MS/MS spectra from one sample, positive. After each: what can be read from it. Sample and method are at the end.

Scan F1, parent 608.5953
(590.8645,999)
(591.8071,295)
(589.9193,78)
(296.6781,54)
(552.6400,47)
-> Ion formula C39H78NO3+; adduct and structure open. A better scan would help confirm this. RT = 63.4 min

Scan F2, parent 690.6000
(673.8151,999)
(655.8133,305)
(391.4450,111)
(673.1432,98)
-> Ion formula C43H80NO5+; adduct and structure open. A better scan would help confirm this. Much of the strong signal is not assigned to this ion. RT = 63.4 min

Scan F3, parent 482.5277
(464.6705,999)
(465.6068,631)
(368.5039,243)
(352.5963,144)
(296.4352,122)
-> Ion formula C32H68NO+; adduct and structure open. A better scan would help confirm this. RT = 63.5 min

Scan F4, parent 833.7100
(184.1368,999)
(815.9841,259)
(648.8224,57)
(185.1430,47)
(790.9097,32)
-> Tentative composition C47H98N2O7P+. A better scan would help confirm this. (p = 0.78). RT = 63.6 min

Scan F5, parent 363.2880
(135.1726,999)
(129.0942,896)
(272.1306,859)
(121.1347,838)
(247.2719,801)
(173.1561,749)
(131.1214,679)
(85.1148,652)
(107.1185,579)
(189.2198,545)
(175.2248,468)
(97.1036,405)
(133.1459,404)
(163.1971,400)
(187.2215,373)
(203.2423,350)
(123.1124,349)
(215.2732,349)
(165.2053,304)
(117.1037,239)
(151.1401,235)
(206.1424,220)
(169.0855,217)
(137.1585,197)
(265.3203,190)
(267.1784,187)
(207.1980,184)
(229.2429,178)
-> Ion formula C23H39O3+; adduct and structure open. A better scan would help confirm this. Much of the strong signal is not assigned to this ion. RT = 63.6 min

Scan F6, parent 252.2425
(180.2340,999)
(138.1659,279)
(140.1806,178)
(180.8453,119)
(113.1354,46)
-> Ion formula C15H30N3+; adduct and structure open. A better scan would help confirm this. Much of the strong signal is not assigned to this ion. RT = 63.6 min

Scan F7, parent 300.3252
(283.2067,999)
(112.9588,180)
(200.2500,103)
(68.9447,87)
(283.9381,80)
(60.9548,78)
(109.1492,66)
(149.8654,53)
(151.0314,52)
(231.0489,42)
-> Tentative composition C19H42NO+. A better scan would help confirm this. Much of the strong signal is not assigned to this ion. RT = 63.7 min

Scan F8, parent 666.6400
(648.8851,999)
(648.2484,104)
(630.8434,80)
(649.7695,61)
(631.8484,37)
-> Reads as inorganic or metal-containing ion. (p = 0.65). RT = 63.7 min

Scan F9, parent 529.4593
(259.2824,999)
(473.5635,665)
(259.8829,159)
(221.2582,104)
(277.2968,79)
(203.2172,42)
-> Ion formula C35H61O3+; adduct and structure open. A better scan would help confirm this. Much of the strong signal is not assigned to this ion. RT = 63.7 min

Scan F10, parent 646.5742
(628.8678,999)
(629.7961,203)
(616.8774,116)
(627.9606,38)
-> Reads as inorganic or metal-containing ion. (p = 0.65). RT = 63.7 min

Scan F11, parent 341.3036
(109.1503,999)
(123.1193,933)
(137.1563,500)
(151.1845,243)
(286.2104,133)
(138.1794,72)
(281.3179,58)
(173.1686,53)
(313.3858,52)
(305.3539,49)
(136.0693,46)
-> Ion formula C21H41O3+; adduct and structure open. A better scan would help confirm this. Much of the strong signal is not assigned to this ion. RT = 63.8 min

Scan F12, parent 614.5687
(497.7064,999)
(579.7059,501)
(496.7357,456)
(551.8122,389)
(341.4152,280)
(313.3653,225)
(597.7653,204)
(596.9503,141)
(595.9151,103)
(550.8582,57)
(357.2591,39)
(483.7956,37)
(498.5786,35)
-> Reads as inorganic or metal-containing ion. (p = 0.65). RT = 63.8 min

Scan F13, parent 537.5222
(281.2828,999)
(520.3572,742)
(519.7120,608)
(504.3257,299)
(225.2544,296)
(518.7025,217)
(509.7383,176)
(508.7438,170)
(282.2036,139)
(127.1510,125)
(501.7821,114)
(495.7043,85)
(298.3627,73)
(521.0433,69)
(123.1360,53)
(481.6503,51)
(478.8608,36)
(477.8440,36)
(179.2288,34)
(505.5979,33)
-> Tentative composition C35H69O3+. RT = 63.8 min

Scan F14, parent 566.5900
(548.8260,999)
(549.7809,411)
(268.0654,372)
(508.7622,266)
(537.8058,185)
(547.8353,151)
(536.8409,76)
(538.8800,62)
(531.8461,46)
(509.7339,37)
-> Reads as inorganic or metal-containing ion. (p = 0.65). RT = 63.9 min

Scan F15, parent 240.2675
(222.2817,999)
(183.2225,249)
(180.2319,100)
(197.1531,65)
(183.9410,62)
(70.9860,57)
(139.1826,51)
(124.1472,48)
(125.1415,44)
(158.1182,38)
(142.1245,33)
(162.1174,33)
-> Ion formula C16H34N+; adduct and structure open. A better scan would help confirm this. Much of the strong signal is not assigned to this ion. RT = 63.9 min

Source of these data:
Organism: Homo sapiens
Mass spectrometer: LTQ Orbitrap Velos
Preparation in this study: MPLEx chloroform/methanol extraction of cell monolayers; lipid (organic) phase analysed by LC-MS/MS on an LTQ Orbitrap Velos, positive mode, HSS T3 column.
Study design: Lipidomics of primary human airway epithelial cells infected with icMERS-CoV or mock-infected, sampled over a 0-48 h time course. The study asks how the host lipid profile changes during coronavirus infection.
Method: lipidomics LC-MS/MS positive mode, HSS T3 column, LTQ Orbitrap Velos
Treatment: icMERS-CoV infection
Time: 36 h
Material: primary human airway epithelial cells
Project: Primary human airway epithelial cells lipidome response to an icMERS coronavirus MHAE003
